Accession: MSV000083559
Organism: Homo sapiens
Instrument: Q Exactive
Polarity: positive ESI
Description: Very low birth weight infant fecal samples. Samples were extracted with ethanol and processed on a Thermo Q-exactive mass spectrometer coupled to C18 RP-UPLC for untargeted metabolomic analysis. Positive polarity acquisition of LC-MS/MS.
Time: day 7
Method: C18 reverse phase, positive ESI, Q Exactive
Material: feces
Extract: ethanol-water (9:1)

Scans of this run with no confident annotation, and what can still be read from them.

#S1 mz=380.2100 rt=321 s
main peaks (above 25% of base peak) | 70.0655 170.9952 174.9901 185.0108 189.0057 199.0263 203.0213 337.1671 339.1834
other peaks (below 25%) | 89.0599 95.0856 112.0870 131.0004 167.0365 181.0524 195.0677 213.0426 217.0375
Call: Reads as metal adduct ion. A better scan would help confirm this. (p = 0.85)

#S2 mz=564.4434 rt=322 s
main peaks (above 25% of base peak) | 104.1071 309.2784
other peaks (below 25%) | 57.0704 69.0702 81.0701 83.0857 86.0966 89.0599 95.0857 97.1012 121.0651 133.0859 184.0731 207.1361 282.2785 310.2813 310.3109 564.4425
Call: Ion formula probably C30H62NO8+. A better scan would help confirm this. (p = 0.74)

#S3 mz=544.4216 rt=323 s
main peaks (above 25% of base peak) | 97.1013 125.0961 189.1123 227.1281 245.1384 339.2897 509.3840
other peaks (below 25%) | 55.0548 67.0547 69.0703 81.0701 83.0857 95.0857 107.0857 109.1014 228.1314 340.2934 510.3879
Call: Ion formula probably C30H58NO7+.

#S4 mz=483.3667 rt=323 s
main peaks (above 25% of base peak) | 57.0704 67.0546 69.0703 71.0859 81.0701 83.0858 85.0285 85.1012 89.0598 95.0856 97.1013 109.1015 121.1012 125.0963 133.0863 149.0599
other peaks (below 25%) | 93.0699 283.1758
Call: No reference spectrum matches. No formula scored well. Low-mass fragments fit 89.0598 C4H9O2+, 71.0859 C5H11+, 57.0704 C4H9+. Possible markers: 89.0598 (polyethylene glycol unit).

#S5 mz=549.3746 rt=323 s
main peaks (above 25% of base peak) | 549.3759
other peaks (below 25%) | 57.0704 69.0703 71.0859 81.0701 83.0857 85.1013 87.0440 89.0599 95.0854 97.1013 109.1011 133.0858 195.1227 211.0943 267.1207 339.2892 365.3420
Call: Fragment formulas: 211.0943 C9H16NaO4+, 95.0854 C7H11+. Ion formula probably C30H54NaO7+.

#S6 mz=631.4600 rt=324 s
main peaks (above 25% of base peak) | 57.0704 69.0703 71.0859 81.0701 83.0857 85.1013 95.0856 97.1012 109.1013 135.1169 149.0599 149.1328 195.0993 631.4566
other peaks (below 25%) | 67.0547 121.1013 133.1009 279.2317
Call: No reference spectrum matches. Candidate ion formulas, none certain: C38H63O7+ (94% of fragment height). Low-mass fragments fit 95.0856 C7H11+, 71.0859 C5H11+, 57.0704 C4H9+.

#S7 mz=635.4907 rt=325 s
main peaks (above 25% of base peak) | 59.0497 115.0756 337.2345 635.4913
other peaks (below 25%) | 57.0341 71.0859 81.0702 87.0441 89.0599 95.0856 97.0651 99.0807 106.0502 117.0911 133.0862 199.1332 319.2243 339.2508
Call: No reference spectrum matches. No formula scored well. Low-mass fragments fit 89.0599 C4H9O2+, 59.0497 C3H7O+, 57.0341 C3H5O+. Possible markers: 89.0599 (polyethylene glycol unit).

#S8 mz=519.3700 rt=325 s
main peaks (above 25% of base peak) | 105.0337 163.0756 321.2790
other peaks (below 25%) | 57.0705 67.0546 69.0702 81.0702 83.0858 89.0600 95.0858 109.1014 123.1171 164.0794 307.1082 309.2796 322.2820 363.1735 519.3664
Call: Fragments: 321.2790 C21H37O2+, 163.0756 C10H11O2+, 105.0337 C7H5O+. Ion formula probably C31H51O6+. (p = 0.59)
